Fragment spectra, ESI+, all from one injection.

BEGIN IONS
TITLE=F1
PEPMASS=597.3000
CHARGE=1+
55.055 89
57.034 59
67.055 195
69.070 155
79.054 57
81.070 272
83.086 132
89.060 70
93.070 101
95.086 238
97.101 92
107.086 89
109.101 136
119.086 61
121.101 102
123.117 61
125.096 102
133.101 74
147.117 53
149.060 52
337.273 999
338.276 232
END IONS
Tentatively the lipid LPI 18:2 (C27H49O12P, [M+H]+). Retention time: 3.8 min.

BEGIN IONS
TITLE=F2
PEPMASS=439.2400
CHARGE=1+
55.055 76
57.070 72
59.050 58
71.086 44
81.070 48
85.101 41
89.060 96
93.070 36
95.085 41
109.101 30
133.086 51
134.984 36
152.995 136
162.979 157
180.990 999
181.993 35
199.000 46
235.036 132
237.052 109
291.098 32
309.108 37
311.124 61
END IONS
Fragments with one fitting formula: 89.060 C4H9O2+, 59.050 C3H7O+, 57.070 C4H9+, 55.055 C4H7+. Retention time: 4.0 min.

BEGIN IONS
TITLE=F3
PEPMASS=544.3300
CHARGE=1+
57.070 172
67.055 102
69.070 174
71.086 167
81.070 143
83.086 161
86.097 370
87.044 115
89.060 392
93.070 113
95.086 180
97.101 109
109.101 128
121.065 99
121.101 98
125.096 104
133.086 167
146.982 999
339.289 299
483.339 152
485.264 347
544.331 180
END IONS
Fragments with one fitting formula: 95.086 C7H11+, 89.060 C4H9O2+, 86.097 C5H12N+, 69.070 C5H9+, 57.070 C4H9+. Often a marker: 89.060 (polyethylene glycol unit), 86.097 (leucine or isoleucine immonium); isomers are possible. Retention time: 4.1 min.

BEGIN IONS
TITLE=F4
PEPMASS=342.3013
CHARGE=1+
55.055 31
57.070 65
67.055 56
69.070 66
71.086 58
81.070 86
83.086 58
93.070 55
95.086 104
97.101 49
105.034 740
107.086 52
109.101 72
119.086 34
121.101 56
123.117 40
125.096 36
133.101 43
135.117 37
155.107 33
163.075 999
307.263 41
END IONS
Tentative composition C20H40NO3+. Retention time: 4.2 min.

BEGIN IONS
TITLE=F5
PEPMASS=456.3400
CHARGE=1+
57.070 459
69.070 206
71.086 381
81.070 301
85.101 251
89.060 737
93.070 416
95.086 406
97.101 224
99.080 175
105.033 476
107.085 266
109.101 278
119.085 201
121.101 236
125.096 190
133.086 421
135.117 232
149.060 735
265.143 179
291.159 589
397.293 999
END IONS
Fragments with one fitting formula: 95.086 C7H11+, 93.070 C7H9+, 89.060 C4H9O2+, 71.086 C5H11+, 57.070 C4H9+. Often a marker: 89.060 (polyethylene glycol unit); isomers are possible. Retention time: 4.2 min.

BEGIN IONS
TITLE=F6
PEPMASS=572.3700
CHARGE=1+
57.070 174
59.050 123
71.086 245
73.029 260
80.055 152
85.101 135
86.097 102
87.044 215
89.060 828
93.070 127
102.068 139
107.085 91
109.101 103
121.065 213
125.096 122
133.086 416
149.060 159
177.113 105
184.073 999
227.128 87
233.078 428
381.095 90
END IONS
Tentative composition C30H55NO7P+. Likely class: Glycerophospholipids. A better scan would help confirm this. Retention time: 4.2 min.

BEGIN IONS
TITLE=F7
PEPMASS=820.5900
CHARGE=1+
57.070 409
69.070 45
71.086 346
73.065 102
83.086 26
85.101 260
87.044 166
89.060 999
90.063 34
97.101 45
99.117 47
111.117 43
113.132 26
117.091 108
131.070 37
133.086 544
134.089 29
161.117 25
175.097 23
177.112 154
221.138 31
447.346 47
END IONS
Fragments with one fitting formula: 89.060 C4H9O2+, 87.044 C4H7O2+, 85.101 C6H13+, 71.086 C5H11+, 57.070 C4H9+. Often a marker: 89.060 (polyethylene glycol unit); isomers are possible. Retention time: 4.4 min.

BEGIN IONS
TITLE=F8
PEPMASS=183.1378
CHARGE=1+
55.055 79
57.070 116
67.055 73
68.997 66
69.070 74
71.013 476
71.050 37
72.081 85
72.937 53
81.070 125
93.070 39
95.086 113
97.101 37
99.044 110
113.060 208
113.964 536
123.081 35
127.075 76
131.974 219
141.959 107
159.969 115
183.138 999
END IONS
Likely formula C11H18O2 ([M+H]+, ion C11H19O2+). Retention time: 4.5 min.

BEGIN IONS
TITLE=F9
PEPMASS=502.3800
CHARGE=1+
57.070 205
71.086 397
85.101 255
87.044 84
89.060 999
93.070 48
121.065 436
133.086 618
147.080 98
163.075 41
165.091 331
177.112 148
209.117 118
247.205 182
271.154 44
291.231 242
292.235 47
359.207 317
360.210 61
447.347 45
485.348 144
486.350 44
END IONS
Fragments with one fitting formula: 89.060 C4H9O2+, 87.044 C4H7O2+, 85.101 C6H13+, 71.086 C5H11+, 57.070 C4H9+. Often a marker: 89.060 (polyethylene glycol unit); isomers are possible. Retention time: 4.5 min.

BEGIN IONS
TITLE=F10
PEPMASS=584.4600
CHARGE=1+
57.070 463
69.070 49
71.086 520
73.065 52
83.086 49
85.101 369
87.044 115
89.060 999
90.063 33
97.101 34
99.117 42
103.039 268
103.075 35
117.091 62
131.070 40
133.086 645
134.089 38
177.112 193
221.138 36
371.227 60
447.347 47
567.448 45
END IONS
Fragments with one fitting formula: 103.039 C4H7O3+, 89.060 C4H9O2+, 85.101 C6H13+, 71.086 C5H11+, 57.070 C4H9+. Often a marker: 89.060 (polyethylene glycol unit); isomers are possible. Retention time: 4.7 min.

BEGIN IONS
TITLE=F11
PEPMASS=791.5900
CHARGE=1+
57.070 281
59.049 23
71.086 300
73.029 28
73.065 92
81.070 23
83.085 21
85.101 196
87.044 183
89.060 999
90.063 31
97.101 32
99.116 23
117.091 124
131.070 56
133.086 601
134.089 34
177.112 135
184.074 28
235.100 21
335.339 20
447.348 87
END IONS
Tentative composition C39H84NO14+. The selected precursor is its M+1 isotope peak. Retention time: 4.8 min.

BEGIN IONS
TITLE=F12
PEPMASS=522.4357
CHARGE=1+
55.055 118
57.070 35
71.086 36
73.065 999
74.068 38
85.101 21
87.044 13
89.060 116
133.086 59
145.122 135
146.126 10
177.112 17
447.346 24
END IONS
Candidate ion formulas, none certain: C28H60NO7+, score 0.77. Fragments with one fitting formula: 89.060 C4H9O2+, 55.055 C4H7+. Retention time: 4.9 min.

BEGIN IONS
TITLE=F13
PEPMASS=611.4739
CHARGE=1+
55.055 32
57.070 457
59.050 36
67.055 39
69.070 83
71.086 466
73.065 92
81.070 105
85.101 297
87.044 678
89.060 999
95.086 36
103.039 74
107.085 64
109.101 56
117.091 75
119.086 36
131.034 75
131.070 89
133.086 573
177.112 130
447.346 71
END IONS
[M+H]+ of C32H66O10; a weak lead is CCCCCCCCCCCCCCOCCOCCOCCOCCOCCOCCOCCOCCOCCO or something close to it. Retention time: 4.9 min.
Structure candidates for C32H66O10 [M+H]+, most likely first: CCCCCCCCCCCCCCOCCOCCOCCOCCOCCOCCOCCOCCOCCO 54%; something else 46%

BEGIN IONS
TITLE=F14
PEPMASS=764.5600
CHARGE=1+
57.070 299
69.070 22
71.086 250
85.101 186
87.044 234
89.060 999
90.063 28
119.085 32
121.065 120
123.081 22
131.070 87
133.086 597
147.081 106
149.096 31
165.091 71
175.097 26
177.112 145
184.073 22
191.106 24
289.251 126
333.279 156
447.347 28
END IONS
Tentative composition C44H79NO7P+. A better scan would help confirm this. Retention time: 5.0 min.

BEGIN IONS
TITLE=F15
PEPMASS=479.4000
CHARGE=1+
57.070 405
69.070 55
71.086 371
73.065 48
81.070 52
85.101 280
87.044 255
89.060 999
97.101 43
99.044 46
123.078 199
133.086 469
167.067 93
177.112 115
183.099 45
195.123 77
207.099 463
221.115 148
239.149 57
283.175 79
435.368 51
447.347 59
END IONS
Fragments with one fitting formula: 89.060 C4H9O2+, 87.044 C4H7O2+, 85.101 C6H13+, 71.086 C5H11+, 57.070 C4H9+. Often a marker: 89.060 (polyethylene glycol unit); isomers are possible. Retention time: 5.0 min.

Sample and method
Organism: Homo sapiens
Acquired on: Q Exactive
Material: oral cavity swab
Extract: ethanol-water (9:1)
Time: day 8
Method: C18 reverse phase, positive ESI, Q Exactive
